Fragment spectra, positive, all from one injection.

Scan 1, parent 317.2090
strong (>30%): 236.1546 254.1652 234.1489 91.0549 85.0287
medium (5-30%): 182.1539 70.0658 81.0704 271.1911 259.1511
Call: By mass alone: 91.0549 C7H7+, 85.0287 C4H5O2+, 81.0704 C6H9+, 70.0658 C4H8N+. Often a marker: 91.0549 (benzyl or tropylium), 70.0658 (proline immonium); isomers are possible. Retention 3.4 min.

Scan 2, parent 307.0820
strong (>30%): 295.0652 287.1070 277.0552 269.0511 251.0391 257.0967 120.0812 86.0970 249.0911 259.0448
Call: By mass alone: 120.0812 C8H10N+, 86.0970 C5H12N+. Often a marker: 120.0812 (phenylalanine immonium); isomers are possible. Retention 3.7 min.

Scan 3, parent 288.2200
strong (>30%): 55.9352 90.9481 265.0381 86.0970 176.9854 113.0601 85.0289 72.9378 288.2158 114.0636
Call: By mass alone: 86.0970 C5H12N+, 85.0289 C4H5O2+. Retention 4.2 min.

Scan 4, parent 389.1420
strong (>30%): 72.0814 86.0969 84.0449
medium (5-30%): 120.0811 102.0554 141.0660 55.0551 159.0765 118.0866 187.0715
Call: By mass alone: 120.0811 C8H10N+, 118.0866 C5H12NO2+, 102.0554 C4H8NO2+, 86.0969 C5H12N+, 84.0449 C4H6NO+, 72.0814 C4H10N+, 55.0551 C4H7+. Often a marker: 120.0811 (phenylalanine immonium), 84.0449 (glutamate or glutamine fragment); isomers are possible. Retention 3.6 min.

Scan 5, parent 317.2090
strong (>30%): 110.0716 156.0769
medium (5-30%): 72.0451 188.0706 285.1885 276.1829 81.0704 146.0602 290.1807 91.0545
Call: Best ion formula, uncertain: C20H29O3+. Retention 4.3 min.

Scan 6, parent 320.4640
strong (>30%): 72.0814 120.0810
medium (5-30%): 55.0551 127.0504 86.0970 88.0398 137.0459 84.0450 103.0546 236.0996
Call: By mass alone: 120.0810 C8H10N+, 103.0546 C8H7+, 88.0398 C3H6NO2+, 86.0970 C5H12N+, 84.0450 C4H6NO+, 72.0814 C4H10N+, 55.0551 C4H7+. Often a marker: 120.0810 (phenylalanine immonium); isomers are possible. Retention 3.5 min.

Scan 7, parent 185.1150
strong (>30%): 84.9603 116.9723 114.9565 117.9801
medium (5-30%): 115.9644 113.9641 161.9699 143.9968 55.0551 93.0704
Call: Reads as inorganic or metal-containing ion. This scan alone may not settle the call. Estimated probability 0.78. Retention 3.5 min.

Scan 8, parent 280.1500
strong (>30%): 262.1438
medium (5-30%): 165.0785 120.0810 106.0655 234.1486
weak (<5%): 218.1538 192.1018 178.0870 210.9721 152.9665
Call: Reads as inorganic or metal-containing ion. This scan alone may not settle the call. Estimated probability 0.78. Retention 3.0 min.

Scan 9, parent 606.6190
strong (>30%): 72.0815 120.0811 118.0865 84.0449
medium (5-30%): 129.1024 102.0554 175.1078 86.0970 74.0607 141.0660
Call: By mass alone: 120.0811 C8H10N+, 118.0865 C5H12NO2+, 102.0554 C4H8NO2+, 86.0970 C5H12N+, 84.0449 C4H6NO+, 74.0607 C3H8NO+, 72.0815 C4H10N+. Often a marker: 120.0811 (phenylalanine immonium), 86.0970 (leucine or isoleucine immonium), 84.0449 (glutamate or glutamine fragment); isomers are possible. Candidate ion formulas, none certain: C40H80NO2+, score 0.49. Retention 3.6 min.

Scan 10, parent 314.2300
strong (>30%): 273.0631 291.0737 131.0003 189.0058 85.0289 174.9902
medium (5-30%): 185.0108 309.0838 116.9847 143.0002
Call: Best ion formula, uncertain: C17H32NO4+. This scan alone may not settle the call. Some main peaks are unassigned, so the spectrum may be mixed. Retention 4.7 min.

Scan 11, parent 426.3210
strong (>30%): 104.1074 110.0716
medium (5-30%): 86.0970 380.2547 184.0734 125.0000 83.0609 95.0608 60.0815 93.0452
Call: By mass alone: 104.1074 C5H14NO+, 95.0608 C5H7N2+, 86.0970 C5H12N+, 83.0609 C4H7N2+, 60.0815 C3H10N+. Often a marker: 104.1074 (choline); isomers are possible. Retention 4.2 min.

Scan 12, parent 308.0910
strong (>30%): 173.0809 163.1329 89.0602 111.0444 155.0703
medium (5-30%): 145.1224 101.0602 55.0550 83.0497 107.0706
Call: By mass alone: 107.0706 C4H11O3+, 89.0602 C4H9O2+, 55.0550 C4H7+. Often a marker: 89.0602 (polyethylene glycol unit); isomers are possible. Candidate ion formulas, none certain: C10H18N3O6S+, score 0.13. Retention 4.9 min.

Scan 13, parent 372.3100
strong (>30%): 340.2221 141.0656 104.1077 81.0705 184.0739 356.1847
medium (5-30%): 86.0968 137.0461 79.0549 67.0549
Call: By mass alone: 104.1077 C5H14NO+, 86.0968 C5H12N+, 81.0705 C6H9+, 79.0549 C6H7+, 67.0549 C5H7+. Often a marker: 104.1077 (choline); isomers are possible. Retention 4.5 min.

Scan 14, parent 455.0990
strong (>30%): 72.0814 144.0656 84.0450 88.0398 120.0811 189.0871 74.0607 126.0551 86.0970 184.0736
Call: By mass alone: 120.0811 C8H10N+, 88.0398 C3H6NO2+, 86.0970 C5H12N+, 84.0450 C4H6NO+, 74.0607 C3H8NO+, 72.0814 C4H10N+. Often a marker: 120.0811 (phenylalanine immonium), 84.0450 (glutamate or glutamine fragment); isomers are possible. Retention 3.6 min.

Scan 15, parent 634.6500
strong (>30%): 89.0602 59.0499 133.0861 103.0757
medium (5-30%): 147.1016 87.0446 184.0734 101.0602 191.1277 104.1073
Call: By mass alone: 104.1073 C5H14NO+, 89.0602 C4H9O2+, 87.0446 C4H7O2+, 59.0499 C3H7O+. Often a marker: 89.0602 (polyethylene glycol unit); isomers are possible. Retention 4.5 min.

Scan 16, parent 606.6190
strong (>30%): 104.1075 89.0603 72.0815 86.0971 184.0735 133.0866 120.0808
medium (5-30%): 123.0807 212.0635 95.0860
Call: By mass alone: 104.1075 C5H14NO+, 95.0860 C7H11+, 89.0603 C4H9O2+, 86.0971 C5H12N+, 72.0815 C4H10N+. Often a marker: 104.1075 (choline), 89.0603 (polyethylene glycol unit); isomers are possible. Retention 4.0 min.

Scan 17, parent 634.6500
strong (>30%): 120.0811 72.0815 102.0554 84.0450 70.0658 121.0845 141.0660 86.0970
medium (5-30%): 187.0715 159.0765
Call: By mass alone: 120.0811 C8H10N+, 102.0554 C4H8NO2+, 86.0970 C5H12N+, 84.0450 C4H6NO+, 72.0815 C4H10N+, 70.0658 C4H8N+. Often a marker: 120.0811 (phenylalanine immonium), 86.0970 (leucine or isoleucine immonium), 84.0450 (glutamate or glutamine fragment); isomers are possible. Candidate ion formulas, none certain: C42H84NO2+, score 0.41. Retention 3.2 min.

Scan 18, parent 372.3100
strong (>30%): 140.0682 120.0810 [C8H10N+] 72.0814 [C4H10N+] 70.0658 [C4H8N+] 315.1483 86.0970 [C5H12N+]
medium (5-30%): 84.0449 [C4H6NO+] 346.1561 322.1231 353.8251
Call: Best ion formula, uncertain: C21H42NO4+. This scan alone may not settle the call. Estimated probability 0.72. Retention 3.1 min.

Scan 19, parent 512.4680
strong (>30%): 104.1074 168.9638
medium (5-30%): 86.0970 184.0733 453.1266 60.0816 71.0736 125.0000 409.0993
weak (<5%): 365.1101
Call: By mass alone: 104.1074 C5H14NO+, 86.0970 C5H12N+, 60.0816 C3H10N+. Often a marker: 104.1074 (choline); isomers are possible. Retention 4.0 min.

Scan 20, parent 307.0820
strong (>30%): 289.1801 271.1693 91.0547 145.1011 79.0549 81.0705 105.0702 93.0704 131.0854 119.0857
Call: By mass alone: 119.0857 C9H11+, 105.0702 C8H9+, 93.0704 C7H9+, 91.0547 C7H7+, 81.0705 C6H9+, 79.0549 C6H7+. Often a marker: 91.0547 (benzyl or tropylium); isomers are possible. Retention 4.7 min.

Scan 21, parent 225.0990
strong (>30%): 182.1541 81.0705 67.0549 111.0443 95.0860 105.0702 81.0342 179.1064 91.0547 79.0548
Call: By mass alone: 105.0702 C8H9+, 95.0860 C7H11+, 91.0547 C7H7+, 81.0705 C6H9+, 79.0548 C6H7+, 67.0549 C5H7+. Often a marker: 91.0547 (benzyl or tropylium); isomers are possible. Retention 4.0 min.

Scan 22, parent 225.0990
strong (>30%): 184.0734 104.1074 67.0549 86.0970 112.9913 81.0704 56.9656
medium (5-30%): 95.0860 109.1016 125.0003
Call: By mass alone: 109.1016 C8H13+, 104.1074 C5H14NO+, 95.0860 C7H11+, 86.0970 C5H12N+, 81.0704 C6H9+, 67.0549 C5H7+. Often a marker: 104.1074 (choline); isomers are possible. Retention 3.3 min.

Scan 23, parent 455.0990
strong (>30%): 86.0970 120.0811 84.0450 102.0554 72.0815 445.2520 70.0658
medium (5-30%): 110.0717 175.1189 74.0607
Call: By mass alone: 120.0811 C8H10N+, 102.0554 C4H8NO2+, 86.0970 C5H12N+, 84.0450 C4H6NO+, 74.0607 C3H8NO+, 72.0815 C4H10N+, 70.0658 C4H8N+. Often a marker: 120.0811 (phenylalanine immonium), 86.0970 (leucine or isoleucine immonium), 84.0450 (glutamate or glutamine fragment); isomers are possible. Retention 3.2 min.

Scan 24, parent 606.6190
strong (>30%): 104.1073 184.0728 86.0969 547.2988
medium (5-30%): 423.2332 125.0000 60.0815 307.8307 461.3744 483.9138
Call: By mass alone: 104.1073 C5H14NO+, 86.0969 C5H12N+, 60.0815 C3H10N+. Often a marker: 104.1073 (choline); isomers are possible. Retention 4.7 min.

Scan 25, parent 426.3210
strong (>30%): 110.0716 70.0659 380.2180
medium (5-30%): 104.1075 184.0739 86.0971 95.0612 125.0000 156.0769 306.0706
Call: By mass alone: 104.1075 C5H14NO+, 95.0612 C5H7N2+, 86.0971 C5H12N+, 70.0659 C4H8N+. Often a marker: 104.1075 (choline), 70.0659 (proline immonium); isomers are possible. Retention 2.9 min.

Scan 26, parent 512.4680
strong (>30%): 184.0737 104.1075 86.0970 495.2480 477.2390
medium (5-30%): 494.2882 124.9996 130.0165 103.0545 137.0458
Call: By mass alone: 104.1075 C5H14NO+, 103.0545 C8H7+, 86.0970 C5H12N+. Often a marker: 104.1075 (choline); isomers are possible. Retention 5.0 min.

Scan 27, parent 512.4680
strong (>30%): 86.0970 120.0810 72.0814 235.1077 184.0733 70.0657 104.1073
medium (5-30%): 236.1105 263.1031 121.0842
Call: By mass alone: 120.0810 C8H10N+, 104.1073 C5H14NO+, 86.0970 C5H12N+, 72.0814 C4H10N+, 70.0657 C4H8N+. Often a marker: 120.0810 (phenylalanine immonium), 104.1073 (choline), 70.0657 (proline immonium); isomers are possible. Candidate ion formulas, none certain: C31H62NO4+, score 0.23. Retention 3.2 min.

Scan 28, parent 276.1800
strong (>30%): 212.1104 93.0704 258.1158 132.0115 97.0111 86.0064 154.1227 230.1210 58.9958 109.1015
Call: Composition C13H26NO5+; not identified further. This scan alone may not settle the call. Retention 3.3 min.

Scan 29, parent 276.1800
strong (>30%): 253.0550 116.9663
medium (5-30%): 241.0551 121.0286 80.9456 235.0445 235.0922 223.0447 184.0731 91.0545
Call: By mass alone: 91.0545 C7H7+. Retention 4.0 min.

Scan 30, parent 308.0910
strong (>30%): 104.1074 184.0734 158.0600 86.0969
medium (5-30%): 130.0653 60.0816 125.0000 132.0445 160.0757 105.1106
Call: By mass alone: 130.0653 C9H8N+, 104.1074 C5H14NO+, 86.0969 C5H12N+, 60.0816 C3H10N+. Often a marker: 130.0653 (indole methylene), 104.1074 (choline); isomers are possible. Retention 3.3 min.

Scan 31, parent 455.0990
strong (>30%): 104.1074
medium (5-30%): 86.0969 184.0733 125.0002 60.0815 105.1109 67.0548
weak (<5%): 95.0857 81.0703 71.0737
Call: By mass alone: 104.1074 C5H14NO+, 86.0969 C5H12N+, 67.0548 C5H7+, 60.0815 C3H10N+. Often a marker: 104.1074 (choline); isomers are possible. Retention 4.8 min.

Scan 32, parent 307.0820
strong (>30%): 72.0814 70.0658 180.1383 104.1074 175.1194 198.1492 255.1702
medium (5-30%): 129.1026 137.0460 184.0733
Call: Best ion formula, uncertain: C16H11N4O3+. The call may need more than this one scan. Retention 3.0 min.

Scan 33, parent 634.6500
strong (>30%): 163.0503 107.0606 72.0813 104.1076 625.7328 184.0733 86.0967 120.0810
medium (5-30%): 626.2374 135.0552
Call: By mass alone: 120.0810 C8H10N+, 104.1076 C5H14NO+, 86.0967 C5H12N+, 72.0813 C4H10N+. Often a marker: 120.0810 (phenylalanine immonium), 104.1076 (choline); isomers are possible. Retention 3.9 min.

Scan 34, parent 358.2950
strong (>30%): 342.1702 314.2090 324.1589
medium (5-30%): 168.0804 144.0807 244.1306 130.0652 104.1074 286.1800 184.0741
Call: Best ion formula, uncertain: C20H40NO4+. This scan alone may not settle the call. Some main peaks are unassigned, so the spectrum may be mixed. Retention 4.0 min.

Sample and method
Species: Papio
Acquired on: Q Exactive
Preparation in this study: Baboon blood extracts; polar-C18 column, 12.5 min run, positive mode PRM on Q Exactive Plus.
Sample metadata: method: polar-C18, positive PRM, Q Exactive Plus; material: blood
Data set: Massive UTEP BB Pos PRM 04192019
